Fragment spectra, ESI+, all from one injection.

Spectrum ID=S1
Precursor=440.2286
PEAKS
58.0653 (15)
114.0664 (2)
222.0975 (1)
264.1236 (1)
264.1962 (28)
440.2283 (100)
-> Ion C22H34NO8+, likely [M+H]+ of C22H33NO8; structure open. Estimated probability 0.79. Energy setting: 20.
Structure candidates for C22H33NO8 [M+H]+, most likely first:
  CN(C)CC(c1ccc(OC2OC(C(=O)O)C(O)C(O)C2O)cc1)C1(O)CCCCC1 (0.50)
  something else (0.50)
Peak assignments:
  440.2283 = C22H34NO8+ precursor
  264.1962 = C16H26NO2+
  264.1236 = C14H18NO4+
  58.0653 = C3H8N+

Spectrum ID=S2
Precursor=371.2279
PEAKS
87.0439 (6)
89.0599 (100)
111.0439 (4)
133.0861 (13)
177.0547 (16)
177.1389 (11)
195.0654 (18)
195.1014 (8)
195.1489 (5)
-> Tentatively Octaethylene glycol, OCCOCCOCCOCCOCCOCCOCCOCCO (C16H34O9, [M+H]+). Estimated probability 0.67. Energy setting: 40.
Structure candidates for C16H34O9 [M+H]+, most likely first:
  Octaethylene glycol, OCCOCCOCCOCCOCCOCCOCCOCCO (0.67)
  something else (0.33)
Peak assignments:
  195.1014 = C11H15O3+
  195.0654 = C10H11O4+
  177.0547 = C10H9O3+
  133.0861 = C6H13O3+
  89.0599 = C4H9O2+
  87.0439 = C4H7O2+

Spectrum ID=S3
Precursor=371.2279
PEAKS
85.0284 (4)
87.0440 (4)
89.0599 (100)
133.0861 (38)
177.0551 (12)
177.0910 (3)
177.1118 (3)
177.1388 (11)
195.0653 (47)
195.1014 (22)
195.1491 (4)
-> Tentatively Octaethylene glycol, OCCOCCOCCOCCOCCOCCOCCOCCO (C16H34O9, [M+H]+). Estimated probability 0.67. Energy setting: 30.
Structure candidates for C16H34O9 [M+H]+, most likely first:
  Octaethylene glycol, OCCOCCOCCOCCOCCOCCOCCOCCO (0.67)
  something else (0.33)
Peak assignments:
  195.1014 = C11H15O3+
  195.0653 = C10H11O4+
  177.0551 = C10H9O3+
  133.0861 = C6H13O3+
  89.0599 = C4H9O2+

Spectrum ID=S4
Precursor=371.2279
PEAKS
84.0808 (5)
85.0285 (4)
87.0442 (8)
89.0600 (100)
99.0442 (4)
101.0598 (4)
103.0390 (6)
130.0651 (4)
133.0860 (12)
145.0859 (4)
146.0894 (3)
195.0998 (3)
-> [M+H]+ of C16H34O9, probably Octaethylene glycol, OCCOCCOCCOCCOCCOCCOCCOCCO. Class: Organooxygen compounds. Estimated probability 0.76. Energy setting: 40.
Structure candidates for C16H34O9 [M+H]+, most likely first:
  Octaethylene glycol, OCCOCCOCCOCCOCCOCCOCCOCCO (0.76)
  something else (0.24)
Peak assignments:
  145.0859 = C7H13O3+
  133.0860 = C6H13O3+ (piece *CCOCCOCCO)
  103.0390 = C4H7O3+
  101.0598 = C5H9O2+
  89.0600 = C4H9O2+ (piece *CCOCCO)
  87.0442 = C4H7O2+

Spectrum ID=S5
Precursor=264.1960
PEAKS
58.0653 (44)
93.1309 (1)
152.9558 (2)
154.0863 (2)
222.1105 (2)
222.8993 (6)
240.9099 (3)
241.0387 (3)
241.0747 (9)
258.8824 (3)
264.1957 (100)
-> Ion formula probably C16H26NO2+. May be an in-source fragment. Estimated probability 0.81. Energy setting: 10.
Peak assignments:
  264.1957 = C16H26NO2+ precursor
  154.0863 = C8H12NO2+
  58.0653 = C3H8N+

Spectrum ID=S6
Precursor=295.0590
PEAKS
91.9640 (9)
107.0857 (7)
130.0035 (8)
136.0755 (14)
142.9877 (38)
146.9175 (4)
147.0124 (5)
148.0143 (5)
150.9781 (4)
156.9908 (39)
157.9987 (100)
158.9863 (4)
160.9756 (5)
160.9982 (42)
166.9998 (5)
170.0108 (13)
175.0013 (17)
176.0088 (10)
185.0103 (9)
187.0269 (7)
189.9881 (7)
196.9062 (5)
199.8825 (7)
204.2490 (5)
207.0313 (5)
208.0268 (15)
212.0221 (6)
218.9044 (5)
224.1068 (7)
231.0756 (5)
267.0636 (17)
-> Mass differences fit CO to 267.0636. Low-mass fragments fit 136.0755 C8H10NO+, 107.0857 C8H11+. Energy setting: 30.

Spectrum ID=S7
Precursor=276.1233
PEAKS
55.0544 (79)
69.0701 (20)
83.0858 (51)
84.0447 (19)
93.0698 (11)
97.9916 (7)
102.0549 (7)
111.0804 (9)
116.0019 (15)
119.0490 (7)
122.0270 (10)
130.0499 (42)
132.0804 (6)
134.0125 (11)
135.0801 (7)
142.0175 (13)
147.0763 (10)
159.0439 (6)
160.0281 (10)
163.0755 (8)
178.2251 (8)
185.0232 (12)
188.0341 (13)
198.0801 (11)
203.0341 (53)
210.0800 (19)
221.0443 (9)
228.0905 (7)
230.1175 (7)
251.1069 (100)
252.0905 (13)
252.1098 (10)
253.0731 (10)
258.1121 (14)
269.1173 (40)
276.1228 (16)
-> Ion C15H18NO4+, likely [M+H]+ of C15H17NO4; structure open. This scan alone may not settle the call. Estimated probability 0.74. Energy setting: 30.
Peak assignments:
  276.1228 = C15H18NO4+ precursor
  258.1121 = C15H16NO3+ (H2O lost)
  230.1175 = C14H16NO2+ (CH2O2 lost)
  203.0341 = C11H7O4+ (C4H11N lost)
  188.0341 = C10H6NO3+ (C5H12O lost)
  163.0755 = C10H11O2+
  159.0439 = C10H7O2+
  135.0801 = C9H11O+
  132.0804 = C9H10N+
  130.0499 = C5H8NO3+
  119.0490 = C8H7O+
  111.0804 = C7H11O+
  102.0549 = C4H8NO2+
  93.0698 = C7H9+
  84.0447 = C4H6NO+
  83.0858 = C6H11+
  69.0701 = C5H9+
  55.0544 = C4H7+

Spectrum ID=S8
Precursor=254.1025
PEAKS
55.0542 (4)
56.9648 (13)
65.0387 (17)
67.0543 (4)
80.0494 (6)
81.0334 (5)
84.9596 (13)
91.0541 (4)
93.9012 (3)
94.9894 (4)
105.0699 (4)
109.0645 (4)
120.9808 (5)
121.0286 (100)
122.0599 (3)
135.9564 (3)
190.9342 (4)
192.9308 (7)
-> Ion formula probably C12H16NO5+. This scan alone may not settle the call. Estimated probability 0.80. Energy setting: 60.
Peak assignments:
  121.0286 = C7H5O2+
  81.0334 = C5H5O+
  80.0494 = C5H6N+
  67.0543 = C5H7+
  65.0387 = C5H5+
  55.0542 = C4H7+

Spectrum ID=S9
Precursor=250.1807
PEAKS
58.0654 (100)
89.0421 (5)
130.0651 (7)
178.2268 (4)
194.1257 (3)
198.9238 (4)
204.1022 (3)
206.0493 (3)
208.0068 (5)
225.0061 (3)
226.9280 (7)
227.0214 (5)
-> Tentatively N,O-Desmethyltramadol, CN(C)CC1CCCCC1(O)c1cccc(O)c1 (C15H23NO2, [M+H]+). Estimated probability 0.69. Energy setting: 30.
Structure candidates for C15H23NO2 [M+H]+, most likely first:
  N,O-Desmethyltramadol, CN(C)CC1CCCCC1(O)c1cccc(O)c1 (0.69)
  something else (0.31)
Peak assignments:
  130.0651 = C9H8N+
  58.0654 = C3H8N+

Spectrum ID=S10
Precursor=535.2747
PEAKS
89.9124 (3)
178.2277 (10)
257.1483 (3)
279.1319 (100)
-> The ion is C24H40N4NaO8+. This scan alone may not settle the call. Estimated probability 0.95. Energy setting: 10.
Peak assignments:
  279.1319 = C12H20N2NaO4+

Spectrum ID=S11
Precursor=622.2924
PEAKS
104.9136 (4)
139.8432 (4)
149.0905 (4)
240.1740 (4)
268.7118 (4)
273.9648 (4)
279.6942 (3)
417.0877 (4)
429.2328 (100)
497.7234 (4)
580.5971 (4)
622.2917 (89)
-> Ion C24H48NO17+, likely [M+NH4]+ of C24H44O17; structure open. This scan alone may not settle the call. Estimated probability 0.74. Energy setting: 10.
Structure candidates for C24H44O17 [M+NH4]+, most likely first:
  O=C(COCCOCCOCCOCCOCCOCCOCCOCCO)OC1OC(C(=O)O)C(O)C(O)C1O (in silico) (0.12)
  something else (0.88)
Peak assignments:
  622.2917 = C24H48NO17+ precursor
  429.2328 = C18H37O11+

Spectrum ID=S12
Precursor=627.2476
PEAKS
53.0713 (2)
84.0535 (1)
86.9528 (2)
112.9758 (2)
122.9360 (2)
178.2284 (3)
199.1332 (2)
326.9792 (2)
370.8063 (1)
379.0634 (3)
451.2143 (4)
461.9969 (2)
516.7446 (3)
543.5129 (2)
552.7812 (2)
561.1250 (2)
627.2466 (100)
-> Ion formula probably C24H44NaO17+. This ion alone may not settle the call. Energy setting: 10.

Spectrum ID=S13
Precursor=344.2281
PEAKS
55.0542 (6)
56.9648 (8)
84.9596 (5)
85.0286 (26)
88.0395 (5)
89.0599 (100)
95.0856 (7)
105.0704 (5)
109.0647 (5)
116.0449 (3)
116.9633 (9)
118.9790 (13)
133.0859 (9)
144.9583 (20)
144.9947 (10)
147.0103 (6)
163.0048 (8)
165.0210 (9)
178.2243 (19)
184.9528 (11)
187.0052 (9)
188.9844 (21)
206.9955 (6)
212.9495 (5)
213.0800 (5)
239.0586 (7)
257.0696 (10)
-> Tentatively heptaethylene glycol, OCCOCCOCCOCCOCCOCCOCCO (C14H30O8, [M+NH4]+). Estimated probability 0.62. Energy setting: 50.
Structure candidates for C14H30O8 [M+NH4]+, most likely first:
  heptaethylene glycol, OCCOCCOCCOCCOCCOCCOCCO (0.62)
  something else (0.38)
Peak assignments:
  133.0859 = C6H13O3+
  109.0647 = C7H9O+
  105.0704 = C8H9+
  95.0856 = C7H11+
  89.0599 = C4H9O2+
  85.0286 = C4H5O2+
  55.0542 = C4H7+

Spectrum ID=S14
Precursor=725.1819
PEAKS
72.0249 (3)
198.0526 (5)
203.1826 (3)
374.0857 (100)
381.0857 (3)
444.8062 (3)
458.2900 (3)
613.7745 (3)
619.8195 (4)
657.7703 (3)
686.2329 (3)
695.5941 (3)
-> Ion formula probably C32H34N2NaO16+. This scan alone may not settle the call. Estimated probability 0.83. Energy setting: 10.
Peak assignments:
  374.0857 = C16H17NNaO8+
  198.0526 = C10H9NNaO2+

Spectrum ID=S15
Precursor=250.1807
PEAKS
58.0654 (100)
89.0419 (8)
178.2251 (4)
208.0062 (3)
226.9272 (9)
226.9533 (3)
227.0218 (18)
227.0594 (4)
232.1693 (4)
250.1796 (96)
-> [M+H]+ of C15H23NO2, probably N,O-Desmethyltramadol, CN(C)CC1CCCCC1(O)c1cccc(O)c1. Estimated probability 0.70. Energy setting: 15.
Structure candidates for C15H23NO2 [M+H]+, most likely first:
  N,O-Desmethyltramadol, CN(C)CC1CCCCC1(O)c1cccc(O)c1 (0.70)
  something else (0.30)
Peak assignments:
  250.1796 = C15H24NO2+ precursor
  58.0654 = C3H8N+ dimethyliminium

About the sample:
Organism listed for the study: Homo sapiens
Study: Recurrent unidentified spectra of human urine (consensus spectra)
